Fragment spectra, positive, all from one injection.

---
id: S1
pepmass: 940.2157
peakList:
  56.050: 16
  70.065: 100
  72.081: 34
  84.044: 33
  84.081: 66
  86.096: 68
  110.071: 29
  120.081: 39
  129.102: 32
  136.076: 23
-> By mass alone: 136.076 C8H10NO+, 110.071 C5H8N3+, 86.096 C5H12N+, 84.081 C5H10N+, 84.044 C4H6NO+, 72.081 C4H10N+, 70.065 C4H8N+, 56.050 C3H6N+. No confident formula. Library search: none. Retention time: 5.3 min.

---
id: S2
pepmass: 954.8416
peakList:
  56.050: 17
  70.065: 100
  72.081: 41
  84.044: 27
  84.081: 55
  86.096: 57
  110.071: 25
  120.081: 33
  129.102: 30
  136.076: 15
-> By mass alone: 136.076 C8H10NO+, 110.071 C5H8N3+, 86.096 C5H12N+, 84.081 C5H10N+, 84.044 C4H6NO+, 72.081 C4H10N+, 70.065 C4H8N+, 56.050 C3H6N+. No confident formula. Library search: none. Retention time: 5.4 min.

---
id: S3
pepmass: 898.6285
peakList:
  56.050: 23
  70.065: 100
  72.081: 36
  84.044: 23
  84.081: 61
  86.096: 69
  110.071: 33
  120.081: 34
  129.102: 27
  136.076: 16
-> By mass alone: 136.076 C8H10NO+, 110.071 C5H8N3+, 86.096 C5H12N+, 84.081 C5H10N+, 84.044 C4H6NO+, 72.081 C4H10N+, 70.065 C4H8N+, 56.050 C3H6N+. No confident formula. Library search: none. Retention time: 5.4 min.

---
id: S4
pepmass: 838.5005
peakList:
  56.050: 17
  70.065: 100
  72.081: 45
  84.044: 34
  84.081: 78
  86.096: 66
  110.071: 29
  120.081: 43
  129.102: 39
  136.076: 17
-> By mass alone: 136.076 C8H10NO+, 110.071 C5H8N3+, 86.096 C5H12N+, 84.081 C5H10N+, 84.044 C4H6NO+, 72.081 C4H10N+, 70.065 C4H8N+, 56.050 C3H6N+. No confident formula. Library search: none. Retention time: 5.3 min.

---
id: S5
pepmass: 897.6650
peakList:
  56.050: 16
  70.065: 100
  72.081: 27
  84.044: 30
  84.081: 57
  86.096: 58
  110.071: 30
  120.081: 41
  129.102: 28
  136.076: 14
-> By mass alone: 136.076 C8H10NO+, 110.071 C5H8N3+, 86.096 C5H12N+, 84.081 C5H10N+, 84.044 C4H6NO+, 72.081 C4H10N+, 70.065 C4H8N+, 56.050 C3H6N+. No confident formula. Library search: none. Retention time: 5.3 min.

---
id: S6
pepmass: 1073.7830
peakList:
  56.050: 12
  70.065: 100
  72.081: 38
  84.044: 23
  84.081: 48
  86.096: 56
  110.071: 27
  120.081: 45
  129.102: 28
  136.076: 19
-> By mass alone: 136.076 C8H10NO+, 110.071 C5H8N3+, 86.096 C5H12N+, 84.081 C5H10N+, 84.044 C4H6NO+, 72.081 C4H10N+, 70.065 C4H8N+, 56.050 C3H6N+. No confident formula. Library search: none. Retention time: 5.3 min.

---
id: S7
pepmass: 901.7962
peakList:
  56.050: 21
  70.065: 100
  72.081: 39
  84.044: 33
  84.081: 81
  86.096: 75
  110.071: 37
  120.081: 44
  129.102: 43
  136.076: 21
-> By mass alone: 136.076 C8H10NO+, 110.071 C5H8N3+, 86.096 C5H12N+, 84.081 C5H10N+, 84.044 C4H6NO+, 72.081 C4H10N+, 70.065 C4H8N+, 56.050 C3H6N+. No confident formula. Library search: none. Retention time: 5.2 min.

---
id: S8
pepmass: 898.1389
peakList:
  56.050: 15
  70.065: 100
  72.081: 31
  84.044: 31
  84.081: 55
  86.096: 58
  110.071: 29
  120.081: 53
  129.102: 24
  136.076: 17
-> By mass alone: 136.076 C8H10NO+, 110.071 C5H8N3+, 86.096 C5H12N+, 84.081 C5H10N+, 84.044 C4H6NO+, 72.081 C4H10N+, 70.065 C4H8N+, 56.050 C3H6N+. No confident formula. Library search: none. Retention time: 5.3 min.

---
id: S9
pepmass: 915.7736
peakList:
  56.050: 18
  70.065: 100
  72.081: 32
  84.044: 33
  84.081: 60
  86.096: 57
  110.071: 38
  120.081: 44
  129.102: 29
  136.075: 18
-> By mass alone: 136.075 C8H10NO+, 110.071 C5H8N3+, 86.096 C5H12N+, 84.081 C5H10N+, 84.044 C4H6NO+, 72.081 C4H10N+, 70.065 C4H8N+, 56.050 C3H6N+. No confident formula. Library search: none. Retention time: 5.3 min.

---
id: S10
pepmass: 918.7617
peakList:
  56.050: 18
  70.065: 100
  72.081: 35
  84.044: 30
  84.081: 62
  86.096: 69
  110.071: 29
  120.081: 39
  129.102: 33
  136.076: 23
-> By mass alone: 136.076 C8H10NO+, 110.071 C5H8N3+, 86.096 C5H12N+, 84.081 C5H10N+, 84.044 C4H6NO+, 72.081 C4H10N+, 70.065 C4H8N+, 56.050 C3H6N+. No confident formula. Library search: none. Retention time: 5.3 min.

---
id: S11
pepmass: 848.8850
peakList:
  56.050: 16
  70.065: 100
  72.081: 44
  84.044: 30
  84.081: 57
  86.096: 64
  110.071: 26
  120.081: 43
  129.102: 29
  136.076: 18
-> By mass alone: 136.076 C8H10NO+, 110.071 C5H8N3+, 86.096 C5H12N+, 84.081 C5H10N+, 84.044 C4H6NO+, 72.081 C4H10N+, 70.065 C4H8N+, 56.050 C3H6N+. No confident formula. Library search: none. Retention time: 5.3 min.

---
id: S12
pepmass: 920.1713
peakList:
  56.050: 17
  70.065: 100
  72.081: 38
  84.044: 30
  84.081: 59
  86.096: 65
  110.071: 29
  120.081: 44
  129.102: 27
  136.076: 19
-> By mass alone: 136.076 C8H10NO+, 110.071 C5H8N3+, 86.096 C5H12N+, 84.081 C5H10N+, 84.044 C4H6NO+, 72.081 C4H10N+, 70.065 C4H8N+, 56.050 C3H6N+. No confident formula. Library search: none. Retention time: 5.3 min.

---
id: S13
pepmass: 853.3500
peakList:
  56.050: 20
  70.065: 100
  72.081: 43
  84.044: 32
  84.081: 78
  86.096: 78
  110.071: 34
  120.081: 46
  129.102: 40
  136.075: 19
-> By mass alone: 136.075 C8H10NO+, 110.071 C5H8N3+, 86.096 C5H12N+, 84.081 C5H10N+, 84.044 C4H6NO+, 72.081 C4H10N+, 70.065 C4H8N+, 56.050 C3H6N+. No confident formula. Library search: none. Retention time: 5.3 min.

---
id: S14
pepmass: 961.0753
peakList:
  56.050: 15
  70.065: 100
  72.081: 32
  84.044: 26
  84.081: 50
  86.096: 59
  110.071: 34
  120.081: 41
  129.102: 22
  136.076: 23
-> By mass alone: 136.076 C8H10NO+, 110.071 C5H8N3+, 86.096 C5H12N+, 84.081 C5H10N+, 84.044 C4H6NO+, 72.081 C4H10N+, 70.065 C4H8N+, 56.050 C3H6N+. No confident formula. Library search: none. Retention time: 5.3 min.

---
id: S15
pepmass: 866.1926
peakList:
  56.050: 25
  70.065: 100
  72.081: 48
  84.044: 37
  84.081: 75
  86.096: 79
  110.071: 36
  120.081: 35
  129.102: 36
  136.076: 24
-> By mass alone: 136.076 C8H10NO+, 110.071 C5H8N3+, 86.096 C5H12N+, 84.081 C5H10N+, 84.044 C4H6NO+, 72.081 C4H10N+, 70.065 C4H8N+, 56.050 C3H6N+. No confident formula. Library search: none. Retention time: 5.3 min.

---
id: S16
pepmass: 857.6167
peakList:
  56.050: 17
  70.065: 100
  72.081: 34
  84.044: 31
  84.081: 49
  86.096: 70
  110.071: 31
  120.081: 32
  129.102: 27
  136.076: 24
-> By mass alone: 136.076 C8H10NO+, 110.071 C5H8N3+, 86.096 C5H12N+, 84.081 C5H10N+, 84.044 C4H6NO+, 72.081 C4H10N+, 70.065 C4H8N+, 56.050 C3H6N+. No confident formula. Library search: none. Retention time: 5.3 min.

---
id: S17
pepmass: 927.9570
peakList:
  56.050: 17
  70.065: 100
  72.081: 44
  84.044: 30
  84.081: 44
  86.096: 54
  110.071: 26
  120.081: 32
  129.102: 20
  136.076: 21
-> By mass alone: 136.076 C8H10NO+, 110.071 C5H8N3+, 86.096 C5H12N+, 84.081 C5H10N+, 84.044 C4H6NO+, 72.081 C4H10N+, 70.065 C4H8N+, 56.050 C3H6N+. No confident formula. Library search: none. Retention time: 5.4 min.

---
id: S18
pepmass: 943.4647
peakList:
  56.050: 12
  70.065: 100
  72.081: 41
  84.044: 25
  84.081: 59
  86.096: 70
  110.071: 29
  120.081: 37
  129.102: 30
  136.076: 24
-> By mass alone: 136.076 C8H10NO+, 110.071 C5H8N3+, 86.096 C5H12N+, 84.081 C5H10N+, 84.044 C4H6NO+, 72.081 C4H10N+, 70.065 C4H8N+, 56.050 C3H6N+. No confident formula. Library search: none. Retention time: 5.3 min.

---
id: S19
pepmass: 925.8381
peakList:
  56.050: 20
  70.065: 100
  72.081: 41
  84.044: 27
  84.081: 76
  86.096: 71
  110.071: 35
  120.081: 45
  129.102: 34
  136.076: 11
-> By mass alone: 136.076 C8H10NO+, 110.071 C5H8N3+, 86.096 C5H12N+, 84.081 C5H10N+, 84.044 C4H6NO+, 72.081 C4H10N+, 70.065 C4H8N+, 56.050 C3H6N+. No confident formula. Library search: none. Retention time: 5.4 min.

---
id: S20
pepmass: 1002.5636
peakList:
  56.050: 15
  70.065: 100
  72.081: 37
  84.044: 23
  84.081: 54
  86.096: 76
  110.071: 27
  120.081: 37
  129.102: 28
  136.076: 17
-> By mass alone: 136.076 C8H10NO+, 110.071 C5H8N3+, 86.096 C5H12N+, 84.081 C5H10N+, 84.044 C4H6NO+, 72.081 C4H10N+, 70.065 C4H8N+, 56.050 C3H6N+. No confident formula. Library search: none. Retention time: 5.3 min.

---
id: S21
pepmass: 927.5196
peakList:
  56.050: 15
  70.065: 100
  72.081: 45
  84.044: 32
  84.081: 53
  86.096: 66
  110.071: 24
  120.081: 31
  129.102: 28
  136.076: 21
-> By mass alone: 136.076 C8H10NO+, 110.071 C5H8N3+, 86.096 C5H12N+, 84.081 C5H10N+, 84.044 C4H6NO+, 72.081 C4H10N+, 70.065 C4H8N+, 56.050 C3H6N+. No confident formula. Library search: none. Retention time: 5.4 min.

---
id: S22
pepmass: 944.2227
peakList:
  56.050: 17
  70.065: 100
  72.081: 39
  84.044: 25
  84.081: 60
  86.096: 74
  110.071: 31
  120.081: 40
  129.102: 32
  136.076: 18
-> By mass alone: 136.076 C8H10NO+, 110.071 C5H8N3+, 86.096 C5H12N+, 84.081 C5H10N+, 84.044 C4H6NO+, 72.081 C4H10N+, 70.065 C4H8N+, 56.050 C3H6N+. No confident formula. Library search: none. Retention time: 5.3 min.

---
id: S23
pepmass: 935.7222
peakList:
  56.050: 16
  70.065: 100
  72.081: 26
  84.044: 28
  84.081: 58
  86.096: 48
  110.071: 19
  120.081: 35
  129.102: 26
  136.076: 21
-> By mass alone: 136.076 C8H10NO+, 110.071 C5H8N3+, 86.096 C5H12N+, 84.081 C5H10N+, 84.044 C4H6NO+, 72.081 C4H10N+, 70.065 C4H8N+, 56.050 C3H6N+. No confident formula. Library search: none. Retention time: 5.4 min.

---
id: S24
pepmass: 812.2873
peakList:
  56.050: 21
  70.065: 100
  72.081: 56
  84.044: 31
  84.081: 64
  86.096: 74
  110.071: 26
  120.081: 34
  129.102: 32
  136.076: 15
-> By mass alone: 136.076 C8H10NO+, 110.071 C5H8N3+, 86.096 C5H12N+, 84.081 C5H10N+, 84.044 C4H6NO+, 72.081 C4H10N+, 70.065 C4H8N+, 56.050 C3H6N+. No confident formula. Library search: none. Retention time: 5.5 min.

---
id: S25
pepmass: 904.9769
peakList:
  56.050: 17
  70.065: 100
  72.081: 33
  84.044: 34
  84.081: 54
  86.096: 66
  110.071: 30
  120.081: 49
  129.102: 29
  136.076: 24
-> By mass alone: 136.076 C8H10NO+, 110.071 C5H8N3+, 86.096 C5H12N+, 84.081 C5H10N+, 84.044 C4H6NO+, 72.081 C4H10N+, 70.065 C4H8N+, 56.050 C3H6N+. No confident formula. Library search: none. Retention time: 5.4 min.

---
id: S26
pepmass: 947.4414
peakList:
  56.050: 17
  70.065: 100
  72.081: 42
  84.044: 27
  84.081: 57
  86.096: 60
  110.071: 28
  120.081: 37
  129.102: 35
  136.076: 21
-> By mass alone: 136.076 C8H10NO+, 110.071 C5H8N3+, 86.096 C5H12N+, 84.081 C5H10N+, 84.044 C4H6NO+, 72.081 C4H10N+, 70.065 C4H8N+, 56.050 C3H6N+. No confident formula. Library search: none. Retention time: 5.3 min.

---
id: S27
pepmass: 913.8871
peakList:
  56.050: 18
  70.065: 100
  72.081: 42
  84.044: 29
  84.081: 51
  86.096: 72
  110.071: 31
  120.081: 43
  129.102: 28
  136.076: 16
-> By mass alone: 136.076 C8H10NO+, 110.071 C5H8N3+, 86.096 C5H12N+, 84.081 C5H10N+, 84.044 C4H6NO+, 72.081 C4H10N+, 70.065 C4H8N+, 56.050 C3H6N+. No confident formula. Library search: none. Retention time: 5.2 min.

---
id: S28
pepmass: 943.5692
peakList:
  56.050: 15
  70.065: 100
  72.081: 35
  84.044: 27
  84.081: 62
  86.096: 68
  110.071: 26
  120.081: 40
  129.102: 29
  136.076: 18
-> By mass alone: 136.076 C8H10NO+, 110.071 C5H8N3+, 86.096 C5H12N+, 84.081 C5H10N+, 84.044 C4H6NO+, 72.081 C4H10N+, 70.065 C4H8N+, 56.050 C3H6N+. No confident formula. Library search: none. Retention time: 5.3 min.

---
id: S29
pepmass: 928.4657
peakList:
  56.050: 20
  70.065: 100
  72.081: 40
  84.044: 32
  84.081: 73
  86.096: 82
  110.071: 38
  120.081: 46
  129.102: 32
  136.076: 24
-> By mass alone: 136.076 C8H10NO+, 110.071 C5H8N3+, 86.096 C5H12N+, 84.081 C5H10N+, 84.044 C4H6NO+, 72.081 C4H10N+, 70.065 C4H8N+, 56.050 C3H6N+. No confident formula. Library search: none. Retention time: 5.3 min.

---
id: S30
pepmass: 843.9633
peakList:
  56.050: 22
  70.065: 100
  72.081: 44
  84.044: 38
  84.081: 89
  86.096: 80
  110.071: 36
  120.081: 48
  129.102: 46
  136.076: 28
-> By mass alone: 136.076 C8H10NO+, 110.071 C5H8N3+, 86.096 C5H12N+, 84.081 C5H10N+, 84.044 C4H6NO+, 72.081 C4H10N+, 70.065 C4H8N+, 56.050 C3H6N+. No confident formula. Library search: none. Retention time: 5.3 min.

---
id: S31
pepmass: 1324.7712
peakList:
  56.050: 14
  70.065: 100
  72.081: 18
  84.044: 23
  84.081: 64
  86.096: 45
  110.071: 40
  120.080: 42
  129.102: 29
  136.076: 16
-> By mass alone: 136.076 C8H10NO+, 110.071 C5H8N3+, 86.096 C5H12N+, 84.081 C5H10N+, 84.044 C4H6NO+, 72.081 C4H10N+, 70.065 C4H8N+, 56.050 C3H6N+. No confident formula. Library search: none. Retention time: 5.3 min.

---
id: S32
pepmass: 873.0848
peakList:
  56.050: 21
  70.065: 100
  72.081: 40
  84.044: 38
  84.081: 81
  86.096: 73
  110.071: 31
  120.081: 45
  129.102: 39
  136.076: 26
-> By mass alone: 136.076 C8H10NO+, 110.071 C5H8N3+, 86.096 C5H12N+, 84.081 C5H10N+, 84.044 C4H6NO+, 72.081 C4H10N+, 70.065 C4H8N+, 56.050 C3H6N+. No confident formula. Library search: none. Retention time: 5.3 min.

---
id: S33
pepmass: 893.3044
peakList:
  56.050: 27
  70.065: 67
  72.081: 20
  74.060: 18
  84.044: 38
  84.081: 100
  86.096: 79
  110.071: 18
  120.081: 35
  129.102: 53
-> By mass alone: 110.071 C5H8N3+, 86.096 C5H12N+, 84.081 C5H10N+, 84.044 C4H6NO+, 74.060 C3H8NO+, 72.081 C4H10N+, 70.065 C4H8N+, 56.050 C3H6N+. No confident formula. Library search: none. Retention time: 5.4 min.

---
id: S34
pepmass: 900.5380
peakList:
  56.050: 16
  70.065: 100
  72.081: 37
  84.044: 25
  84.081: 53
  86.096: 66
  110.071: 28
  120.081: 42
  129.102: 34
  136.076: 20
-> By mass alone: 136.076 C8H10NO+, 110.071 C5H8N3+, 86.096 C5H12N+, 84.081 C5H10N+, 84.044 C4H6NO+, 72.081 C4H10N+, 70.065 C4H8N+, 56.050 C3H6N+. No confident formula. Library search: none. Retention time: 5.2 min.

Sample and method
Organism: Mus musculus
Acquired on: Q Exactive
Study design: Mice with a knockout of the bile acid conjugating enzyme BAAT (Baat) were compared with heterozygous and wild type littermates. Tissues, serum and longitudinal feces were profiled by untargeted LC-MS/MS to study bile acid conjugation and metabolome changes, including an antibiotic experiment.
Extract: 70% methanol
Material: liver
Title: BAAT knockout mouse metabolome
Accession: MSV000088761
